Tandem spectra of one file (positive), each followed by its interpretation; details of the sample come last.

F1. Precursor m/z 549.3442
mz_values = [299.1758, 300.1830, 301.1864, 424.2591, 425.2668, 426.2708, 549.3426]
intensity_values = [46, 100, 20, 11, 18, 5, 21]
Ion C32H45N4O4+, likely [M+H]+ of C32H44N4O4; structure open. Likely class: Tetrapyrroles and derivatives. A better scan would help confirm this. Confidence 0.88. Retention time: 222 s.
Peak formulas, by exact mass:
  549.3426 = precursor
  425.2668 = C25H35N3O3+•
  424.2591 = C25H34N3O3+ (C7H11NO lost)
  300.1830 = C18H24N2O2+•
  299.1758 = C18H23N2O2+

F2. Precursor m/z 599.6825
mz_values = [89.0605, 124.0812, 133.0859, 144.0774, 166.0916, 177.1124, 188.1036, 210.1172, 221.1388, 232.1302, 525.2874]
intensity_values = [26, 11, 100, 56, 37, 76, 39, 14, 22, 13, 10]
Small ions: 133.0859 C6H13O3+, 89.0605 C4H9O2+. Often a marker: 133.0859 (polyethylene glycol unit), 89.0605 (polyethylene glycol unit); isomers are possible. No formula scored well. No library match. Retention time: 203 s.

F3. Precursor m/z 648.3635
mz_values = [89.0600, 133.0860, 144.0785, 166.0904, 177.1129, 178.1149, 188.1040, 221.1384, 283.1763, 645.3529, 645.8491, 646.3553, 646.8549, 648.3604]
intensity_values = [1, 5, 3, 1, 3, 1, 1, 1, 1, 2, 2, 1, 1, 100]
Small ions: 133.0860 C6H13O3+, 89.0600 C4H9O2+. Often a marker: 133.0860 (polyethylene glycol unit), 89.0600 (polyethylene glycol unit); isomers are possible. No formula scored well. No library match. Retention time: 174 s.

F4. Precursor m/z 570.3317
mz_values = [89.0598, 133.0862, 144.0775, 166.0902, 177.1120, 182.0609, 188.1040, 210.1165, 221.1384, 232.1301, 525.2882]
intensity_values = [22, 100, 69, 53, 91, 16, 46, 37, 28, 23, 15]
Small ions: 133.0862 C6H13O3+, 89.0598 C4H9O2+. Often a marker: 133.0862 (polyethylene glycol unit), 89.0598 (polyethylene glycol unit); isomers are possible. No formula scored well. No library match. Retention time: 197 s.

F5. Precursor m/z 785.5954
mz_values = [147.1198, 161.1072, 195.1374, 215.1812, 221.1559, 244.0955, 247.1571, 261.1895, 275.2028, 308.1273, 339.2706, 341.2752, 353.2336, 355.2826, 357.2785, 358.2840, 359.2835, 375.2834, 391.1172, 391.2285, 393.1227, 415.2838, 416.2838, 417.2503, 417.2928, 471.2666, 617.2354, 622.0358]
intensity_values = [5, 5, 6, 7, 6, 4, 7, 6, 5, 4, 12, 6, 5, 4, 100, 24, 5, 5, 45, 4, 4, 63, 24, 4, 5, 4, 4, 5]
Ion formula C48H81O8+; adduct and structure open. A better scan would help confirm this. Confidence 0.90. Retention time: 323 s.
Peak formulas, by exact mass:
  417.2503 = C21H37O8+
  415.2838 = C26H39O4+
  391.2285 = C26H31O3+
  357.2785 = C24H37O2+
  353.2336 = C20H33O5+
  195.1374 = C12H19O2+

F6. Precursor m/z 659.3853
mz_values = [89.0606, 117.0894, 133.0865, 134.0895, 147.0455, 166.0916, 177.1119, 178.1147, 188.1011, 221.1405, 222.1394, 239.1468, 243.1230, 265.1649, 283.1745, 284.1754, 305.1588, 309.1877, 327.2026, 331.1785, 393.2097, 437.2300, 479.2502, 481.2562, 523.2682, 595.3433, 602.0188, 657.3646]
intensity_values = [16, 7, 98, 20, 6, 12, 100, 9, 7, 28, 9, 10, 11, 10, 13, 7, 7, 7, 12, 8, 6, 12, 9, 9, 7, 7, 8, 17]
Small ions: 133.0865 C6H13O3+, 89.0606 C4H9O2+. Often a marker: 133.0865 (polyethylene glycol unit), 89.0606 (polyethylene glycol unit); isomers are possible. No formula scored well. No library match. Retention time: 177 s.

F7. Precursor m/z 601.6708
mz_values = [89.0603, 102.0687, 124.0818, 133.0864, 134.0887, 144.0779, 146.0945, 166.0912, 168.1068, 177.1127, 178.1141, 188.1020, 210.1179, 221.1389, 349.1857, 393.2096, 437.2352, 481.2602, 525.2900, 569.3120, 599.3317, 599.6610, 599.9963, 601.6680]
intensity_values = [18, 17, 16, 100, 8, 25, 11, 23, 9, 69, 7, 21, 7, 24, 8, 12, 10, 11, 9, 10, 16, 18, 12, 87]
Small ions: 133.0864 C6H13O3+, 89.0603 C4H9O2+. Often a marker: 133.0864 (polyethylene glycol unit), 89.0603 (polyethylene glycol unit); isomers are possible. No formula scored well. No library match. Retention time: 203 s.

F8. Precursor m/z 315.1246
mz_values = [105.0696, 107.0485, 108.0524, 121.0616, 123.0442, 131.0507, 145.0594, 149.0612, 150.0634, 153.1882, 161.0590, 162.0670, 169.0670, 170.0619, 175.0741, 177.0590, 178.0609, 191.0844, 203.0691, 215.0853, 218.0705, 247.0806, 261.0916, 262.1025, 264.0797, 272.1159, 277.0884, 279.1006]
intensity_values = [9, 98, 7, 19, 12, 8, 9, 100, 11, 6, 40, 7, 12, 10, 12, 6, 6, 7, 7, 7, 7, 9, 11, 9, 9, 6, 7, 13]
Ion C18H19O5+, likely [M+H]+ of C18H18O5; structure open. Confidence 0.75. Retention time: 142 s.
Ranked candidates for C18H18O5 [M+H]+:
  12% 4'-Hydroxyenterolactone, O=C1OCC(Cc2ccc(O)c(O)c2)C1Cc1cccc(O)c1
  5% 2'-Hydroxyenterolactone, O=C1OCC(Cc2cccc(O)c2O)C1Cc1cccc(O)c1
  83% not listed
Peak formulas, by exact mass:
  279.1006 = C18H15O3+ (2 H2O lost)
  261.0916 = C18H13O2+ (3 H2O lost)
  215.0853 = C17H11+ (CH8O5 lost)
  161.0590 = C10H9O2+ (C8H10O3 lost)
  123.0442 = C7H7O2+ (C11H12O3 lost)
  107.0485 = C7H7O+
  105.0696 = C8H9+

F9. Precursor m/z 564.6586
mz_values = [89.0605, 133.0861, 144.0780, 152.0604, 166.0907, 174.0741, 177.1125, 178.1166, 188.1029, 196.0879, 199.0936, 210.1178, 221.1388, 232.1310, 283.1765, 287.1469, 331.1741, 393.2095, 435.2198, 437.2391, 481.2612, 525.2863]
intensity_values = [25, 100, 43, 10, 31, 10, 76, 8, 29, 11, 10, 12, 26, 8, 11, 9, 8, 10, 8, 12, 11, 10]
Small ions: 133.0861 C6H13O3+, 89.0605 C4H9O2+. Often a marker: 133.0861 (polyethylene glycol unit), 89.0605 (polyethylene glycol unit); isomers are possible. No formula scored well. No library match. Retention time: 198 s.

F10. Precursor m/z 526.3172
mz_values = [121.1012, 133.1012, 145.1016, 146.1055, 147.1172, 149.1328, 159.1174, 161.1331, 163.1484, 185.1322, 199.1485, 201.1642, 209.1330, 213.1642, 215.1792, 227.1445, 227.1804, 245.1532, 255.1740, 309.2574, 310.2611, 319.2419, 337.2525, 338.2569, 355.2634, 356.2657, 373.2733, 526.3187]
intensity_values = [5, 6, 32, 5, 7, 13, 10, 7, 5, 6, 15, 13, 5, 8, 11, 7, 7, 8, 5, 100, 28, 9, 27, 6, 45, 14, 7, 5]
Small ions: 161.1331 C12H17+, 159.1174 C12H15+, 149.1328 C11H17+, 147.1172 C11H15+, 145.1016 C11H13+, 133.1012 C10H13+. No formula scored well. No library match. Retention time: 348 s.

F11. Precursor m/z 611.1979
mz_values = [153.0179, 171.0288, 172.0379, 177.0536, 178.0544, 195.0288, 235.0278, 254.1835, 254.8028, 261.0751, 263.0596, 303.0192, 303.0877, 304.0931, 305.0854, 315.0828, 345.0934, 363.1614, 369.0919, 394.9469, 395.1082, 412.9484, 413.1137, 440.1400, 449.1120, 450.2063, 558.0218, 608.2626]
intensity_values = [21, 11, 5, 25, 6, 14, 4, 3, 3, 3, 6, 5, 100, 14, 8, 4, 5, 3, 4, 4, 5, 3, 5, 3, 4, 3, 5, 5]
[M+H]+ of C28H34O15; probably Hesperidin, COc1ccc(C2CC(=O)c3c(O)cc(OC4OC(COC5OC(C)C(O)C(O)C5O)C(O)C(O)C4O)cc3O2)cc1O or a near isomer. Likely class: Flavonoids. A better scan would help confirm this. Confidence 0.81. Retention time: 103 s.
Ranked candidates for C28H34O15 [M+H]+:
  9% Hesperidin, COc1ccc(C2CC(=O)c3c(O)cc(OC4OC(COC5OC(C)C(O)C(O)C5O)C(O)C(O)C4O)cc3O2)cc1O
  8% Neohesperidin, COc1ccc(C2CC(=O)c3c(O)cc(OC4OC(CO)C(O)C(O)C4OC4OC(C)C(O)C(O)C4O)cc3O2)cc1O
  7% COc1cc(O)cc(C2CC(=O)c3c(O)cc(OC4OC(CO)C(O)C(O)C4OC4OC(C)C(O)C(O)C4O)cc3O2)c1
  6% COc1ccc(C2CC(=O)c3c(O)cc(OC4OC(C)C(O)C(O)C4OC4OC(CO)C(O)C(O)C4O)cc3O2)cc1O
  3% COc1ccc(C=CC(=O)c2c(O)cc(OC3OC(CO)C(O)C(O)C3OC3OC(C)C(O)C(O)C3O)cc2O)cc1O
  67% not listed
Peak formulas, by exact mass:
  303.0877 = C16H15O6+
  303.0192 = C7H11O13+
  195.0288 = C9H7O5+
  171.0288 = C7H7O5+
  153.0179 = C7H5O4+

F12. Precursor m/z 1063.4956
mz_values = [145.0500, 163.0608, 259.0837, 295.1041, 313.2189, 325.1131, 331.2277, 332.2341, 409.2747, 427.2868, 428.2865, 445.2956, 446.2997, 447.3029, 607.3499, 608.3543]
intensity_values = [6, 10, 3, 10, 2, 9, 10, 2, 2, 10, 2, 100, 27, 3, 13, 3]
Ion C50H79O24+, likely [M+H]+ of C50H78O24; structure open. Likely class: Steroids and steroid derivatives. Confidence 0.97. Retention time: 247 s.
Ranked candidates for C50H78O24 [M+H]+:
  30% CC1CCC2(OC1)OC1CC3C4CCC5CC(OC6OC(CO)C(OC7OC(CO)C(O)C(OC8OCC(O)C(O)C8O)C7OC7OC(CO)C(O)C(O)C7O)C(O)C6O)C(O)CC5(C)C4=CC(=O)C3(C)C1C2C
  70% not listed
Peak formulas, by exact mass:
  607.3499 = C33H51O10+
  445.2956 = C27H41O5+
  331.2277 = C21H31O3+
  325.1131 = C12H21O10+
  163.0608 = C6H11O5+
  145.0500 = C6H9O4+

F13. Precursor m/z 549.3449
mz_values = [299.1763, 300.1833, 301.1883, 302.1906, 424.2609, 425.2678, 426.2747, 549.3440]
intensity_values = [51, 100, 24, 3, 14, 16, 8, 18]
Ion C32H45N4O4+, likely [M+H]+ of C32H44N4O4; structure open. A better scan would help confirm this. Confidence 0.89. Retention time: 220 s.
Peak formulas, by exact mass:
  549.3440 = precursor
  426.2747 = C25H36N3O3+ (C7H9NO lost)
  424.2609 = C25H34N3O3+ (C7H11NO lost)
  300.1833 = C18H24N2O2+•
  299.1763 = C18H23N2O2+

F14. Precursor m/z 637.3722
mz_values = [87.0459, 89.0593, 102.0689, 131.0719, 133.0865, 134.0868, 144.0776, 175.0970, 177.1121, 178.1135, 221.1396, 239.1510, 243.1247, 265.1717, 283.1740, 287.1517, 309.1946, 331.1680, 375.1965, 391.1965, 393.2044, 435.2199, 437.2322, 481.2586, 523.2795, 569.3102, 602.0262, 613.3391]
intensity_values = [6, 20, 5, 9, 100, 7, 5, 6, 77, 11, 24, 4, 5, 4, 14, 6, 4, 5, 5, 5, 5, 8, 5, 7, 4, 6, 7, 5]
Small ions: 133.0865 C6H13O3+, 89.0593 C4H9O2+. Often a marker: 133.0865 (polyethylene glycol unit), 89.0593 (polyethylene glycol unit); isomers are possible. No formula scored well. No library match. Retention time: 176 s.

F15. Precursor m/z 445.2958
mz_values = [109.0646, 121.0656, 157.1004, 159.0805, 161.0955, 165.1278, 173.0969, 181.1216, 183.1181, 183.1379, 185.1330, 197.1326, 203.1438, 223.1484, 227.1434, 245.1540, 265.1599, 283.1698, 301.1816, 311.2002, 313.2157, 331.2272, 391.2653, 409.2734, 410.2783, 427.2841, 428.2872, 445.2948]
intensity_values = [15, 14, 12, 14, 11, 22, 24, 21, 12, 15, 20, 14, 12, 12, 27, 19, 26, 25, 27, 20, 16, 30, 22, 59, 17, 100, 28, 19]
Ion C27H41O5+, likely [M+H]+ of C27H40O5; structure open. Confidence 0.88. Retention time: 344 s.
Ranked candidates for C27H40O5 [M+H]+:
  19% CC1CCC2(OC1)OC1CC3C4CCC5=CC(O)C(O)CC5(C)C4CC(=O)C3(C)C1C2C
  5% CC1CCC2(OC1)OC1CC3C4CCC5CC(O)(O)CCC5(C)C4=CC(=O)C3(C)C1C2C
  76% not listed
Peak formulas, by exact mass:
  445.2948 = precursor
  427.2841 = C27H39O4+ (H2O lost)
  409.2734 = C27H37O3+ (2 H2O lost)
  391.2653 = C27H35O2+ (3 H2O lost)
  331.2272 = C21H31O3+ (C6H10O2 lost)
  313.2157 = C21H29O2+ (C6H12O3 lost)
  311.2002 = C21H27O2+ (C6H14O3 lost)
  283.1698 = C19H23O2+ (C8H18O3 lost)
  245.1540 = C16H21O2+
  227.1434 = C16H19O+
  223.1484 = C17H19+
  203.1438 = C14H19O+
  197.1326 = C15H17+
  185.1330 = C14H17+
  183.1379 = C11H19O2+
  181.1216 = C11H17O2+
  173.0969 = C12H13O+
  165.1278 = C11H17O+
  161.0955 = C11H13O+
  159.0805 = C11H11O+
  157.1004 = C12H13+
  121.0656 = C8H9O+
  109.0646 = C7H9O+

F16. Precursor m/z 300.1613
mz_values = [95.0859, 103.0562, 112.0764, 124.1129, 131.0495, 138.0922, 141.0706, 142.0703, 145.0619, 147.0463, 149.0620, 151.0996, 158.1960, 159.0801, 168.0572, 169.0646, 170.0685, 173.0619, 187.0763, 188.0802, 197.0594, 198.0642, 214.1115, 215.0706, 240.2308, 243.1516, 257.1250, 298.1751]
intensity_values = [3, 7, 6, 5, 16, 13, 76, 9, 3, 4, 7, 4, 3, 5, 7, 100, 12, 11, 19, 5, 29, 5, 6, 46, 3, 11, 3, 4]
Tentatively O=C(C=CC=CC=Cc1ccc(O)c(O)c1)N1CCCCC1 (C18H21NO3, [M+H]+). Confidence 0.57. Retention time: 240 s.
Ranked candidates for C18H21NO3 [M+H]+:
  57% O=C(C=CC=CC=Cc1ccc(O)c(O)c1)N1CCCCC1
  43% not listed
Peak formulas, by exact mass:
  215.0706 = C13H11O3+ (C5H11N lost)
  197.0594 = C13H9O2+ (C5H13NO lost)
  187.0763 = C12H11O2+ (C6H11NO lost)
  169.0646 = C12H9O+ (C6H13NO2 lost)
  159.0801 = C11H11O+ (C7H11NO2 lost)
  141.0706 = C11H9+ (C7H13NO3 lost)
  138.0922 = C8H12NO+ (C10H10O2 lost)
  131.0495 = C9H7O+ (C9H15NO2 lost)
  124.1129 = C8H14N+ (C10H8O3 lost)
  112.0764 = C6H10NO+ (C12H12O2 lost)

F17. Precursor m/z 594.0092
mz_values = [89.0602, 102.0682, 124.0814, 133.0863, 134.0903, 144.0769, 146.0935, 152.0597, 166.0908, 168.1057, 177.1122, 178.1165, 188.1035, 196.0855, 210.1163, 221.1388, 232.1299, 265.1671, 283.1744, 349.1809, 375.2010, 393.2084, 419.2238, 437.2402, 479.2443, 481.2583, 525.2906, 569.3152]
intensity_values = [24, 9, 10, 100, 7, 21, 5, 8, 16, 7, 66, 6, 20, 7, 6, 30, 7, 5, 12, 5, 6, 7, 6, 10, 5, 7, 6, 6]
Small ions: 144.0769 C5H10N3O2+, 133.0863 C6H13O3+, 89.0602 C4H9O2+. Often a marker: 133.0863 (polyethylene glycol unit), 89.0602 (polyethylene glycol unit); isomers are possible. No formula scored well. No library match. Retention time: 203 s.

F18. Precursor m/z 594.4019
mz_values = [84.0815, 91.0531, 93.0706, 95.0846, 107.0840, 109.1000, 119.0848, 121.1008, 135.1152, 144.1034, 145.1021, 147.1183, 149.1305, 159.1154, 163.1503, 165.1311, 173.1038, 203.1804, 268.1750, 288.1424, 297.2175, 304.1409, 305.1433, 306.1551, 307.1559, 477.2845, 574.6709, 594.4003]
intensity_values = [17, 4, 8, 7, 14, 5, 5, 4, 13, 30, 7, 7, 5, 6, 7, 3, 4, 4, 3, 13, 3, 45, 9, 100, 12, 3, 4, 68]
Small ions: 93.0706 C7H9+, 84.0815 C5H10N+. Often a marker: 84.0815 (lysine or pipecolate immonium); isomers are possible. No formula scored well. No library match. Retention time: 270 s.

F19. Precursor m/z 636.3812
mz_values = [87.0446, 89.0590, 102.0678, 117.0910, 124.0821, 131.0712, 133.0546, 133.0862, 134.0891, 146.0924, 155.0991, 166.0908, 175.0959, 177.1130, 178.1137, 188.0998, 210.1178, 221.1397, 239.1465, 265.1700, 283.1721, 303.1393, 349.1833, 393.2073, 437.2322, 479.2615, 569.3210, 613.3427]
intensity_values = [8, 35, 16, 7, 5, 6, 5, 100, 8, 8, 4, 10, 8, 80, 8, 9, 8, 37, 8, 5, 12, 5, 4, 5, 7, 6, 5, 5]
Tentative composition C27H58NO15+. Confidence 0.54. Retention time: 209 s.
Ranked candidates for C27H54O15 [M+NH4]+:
  11% O=C(CCOCCOCCOCCOCCOCCOCCO)OCCOCCOCCOCCOCCOCCO (in silico)
  89% not listed
Peak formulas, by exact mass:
  303.1393 = C21H19O2+
  177.1130 = C8H17O4+
  175.0959 = C8H15O4+
  133.0862 = C6H13O3+
  131.0712 = C6H11O3+
  117.0910 = C6H13O2+
  89.0590 = C4H9O2+
  87.0446 = C4H7O2+

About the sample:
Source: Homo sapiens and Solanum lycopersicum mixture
Acquired on: maXis
Serum percent: 0
Material: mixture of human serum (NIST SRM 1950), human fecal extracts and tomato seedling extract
Extract: 70/30 methanol/water, SPE Oasis HLB
Project: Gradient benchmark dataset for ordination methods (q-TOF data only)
